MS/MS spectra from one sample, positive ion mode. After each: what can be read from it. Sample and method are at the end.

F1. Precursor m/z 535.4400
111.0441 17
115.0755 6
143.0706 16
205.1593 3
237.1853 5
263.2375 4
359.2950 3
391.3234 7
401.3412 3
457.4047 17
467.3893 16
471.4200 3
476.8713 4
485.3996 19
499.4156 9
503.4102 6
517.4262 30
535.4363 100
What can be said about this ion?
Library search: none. No formula scored well. Fragments with one fitting formula: 143.0706 C7H11O3+, 115.0755 C6H11O2+, 111.0441 C6H7O2+. Observed at 581 s.

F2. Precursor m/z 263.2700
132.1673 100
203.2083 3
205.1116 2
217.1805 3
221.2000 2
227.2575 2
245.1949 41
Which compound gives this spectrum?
Best ion formula, uncertain: C14H35N2O2+. This scan alone may not settle the call. Much of the strong signal is not assigned to this ion. Observed at 570 s.

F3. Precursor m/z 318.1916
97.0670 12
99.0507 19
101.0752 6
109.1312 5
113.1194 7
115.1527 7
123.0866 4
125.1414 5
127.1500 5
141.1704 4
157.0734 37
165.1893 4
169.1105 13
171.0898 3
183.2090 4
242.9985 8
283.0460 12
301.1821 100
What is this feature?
Composition C15H28NO6+; not identified further. This scan alone may not settle the call. Much of the strong signal is not assigned to this ion. Observed at 578 s.

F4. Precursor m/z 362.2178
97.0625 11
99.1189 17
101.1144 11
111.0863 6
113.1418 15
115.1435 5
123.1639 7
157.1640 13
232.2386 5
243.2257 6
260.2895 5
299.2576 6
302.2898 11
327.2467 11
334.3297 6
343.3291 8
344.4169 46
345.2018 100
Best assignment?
Composition C17H32NO7+; not identified further. This scan alone may not settle the call. Observed at 574 s.

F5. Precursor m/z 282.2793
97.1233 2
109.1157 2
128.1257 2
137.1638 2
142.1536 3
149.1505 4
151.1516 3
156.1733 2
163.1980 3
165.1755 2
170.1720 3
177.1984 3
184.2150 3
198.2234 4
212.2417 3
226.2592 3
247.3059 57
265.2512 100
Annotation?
Best ion formula, uncertain: C18H36NO+. Observed at 575 s.

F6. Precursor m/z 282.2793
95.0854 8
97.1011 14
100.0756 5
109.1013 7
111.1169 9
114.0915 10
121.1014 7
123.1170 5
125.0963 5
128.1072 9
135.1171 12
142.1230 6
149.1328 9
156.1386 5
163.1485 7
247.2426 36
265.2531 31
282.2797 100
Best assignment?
A weak lead: FA 18:1 amide, C18H35NO, [M+H]+. Observed at 583 s.
Peak assignments: 282.2797 C18H36NO+ precursor; 265.2531 C18H33O+ loss of NH3; 247.2426 C18H31+ loss of H2O + NH3; 156.1386 C9H18NO+ loss of C9H18; 149.1328 C11H17+ loss of C7H19NO; 142.1230 C8H16NO+ loss of C10H20; 135.1171 C10H15+ loss of C8H21NO; 128.1072 C7H14NO+ loss of C11H22; 125.0963 C8H13O+ loss of C10H23N; 123.1170 C9H15+ loss of C9H21NO; 121.1014 C9H13+ loss of C9H23NO; 114.0915 C6H12NO+ loss of C12H24; 111.1169 C8H15+ loss of C10H21NO; 109.1013 C8H13+ loss of C10H23NO; 100.0756 C5H10NO+ loss of C13H26; 97.1011 C7H13+ loss of C11H23NO; 95.0854 C7H11+ loss of C11H25NO

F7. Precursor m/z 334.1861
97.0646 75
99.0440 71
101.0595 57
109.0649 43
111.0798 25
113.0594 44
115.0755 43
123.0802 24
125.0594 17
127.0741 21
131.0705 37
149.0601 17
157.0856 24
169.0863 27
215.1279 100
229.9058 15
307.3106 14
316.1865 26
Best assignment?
Best ion formula, uncertain: C15H28NO7+. This spectrum alone may not be enough to confirm it. Observed at 573 s.
Peak assignments: 215.1279 C11H19O4+ loss of C4H9NO3; 169.0863 C9H13O3+ loss of C6H15NO4; 157.0856 C8H13O3+ loss of C7H15NO4; 149.0601 C9H9O2+ loss of C6H19NO5; 131.0705 C6H11O3+; 125.0594 C7H9O2+; 123.0802 C8H11O+; 115.0755 C6H11O2+; 113.0594 C6H9O2+; 111.0798 C7H11O+; 109.0649 C7H9O+; 101.0595 C5H9O2+; 99.0440 C5H7O2+; 97.0646 C6H9O+

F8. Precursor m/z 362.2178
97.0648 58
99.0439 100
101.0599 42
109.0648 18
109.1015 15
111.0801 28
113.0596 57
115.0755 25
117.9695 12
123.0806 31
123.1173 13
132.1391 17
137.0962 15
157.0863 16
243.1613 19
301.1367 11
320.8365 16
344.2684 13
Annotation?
Ion C17H32NO7+, likely [M+NH4]+ of C17H28O7; structure open. Observed at 573 s.
Peak assignments: 243.1613 C16H21NO+•; 157.0863 C8H13O3+; 137.0962 C9H13O+; 123.1173 C9H15+; 123.0806 C8H11O+; 115.0755 C6H11O2+; 113.0596 C6H9O2+; 111.0801 C7H11O+; 109.1015 C8H13+; 109.0648 C7H9O+; 101.0599 C5H9O2+; 99.0439 C5H7O2+; 97.0648 C6H9O+

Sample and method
Instrument: LTQ Velos ETD
Run type: pooled QC
Method: LC-MS/MS lipidomics positive mode
Title: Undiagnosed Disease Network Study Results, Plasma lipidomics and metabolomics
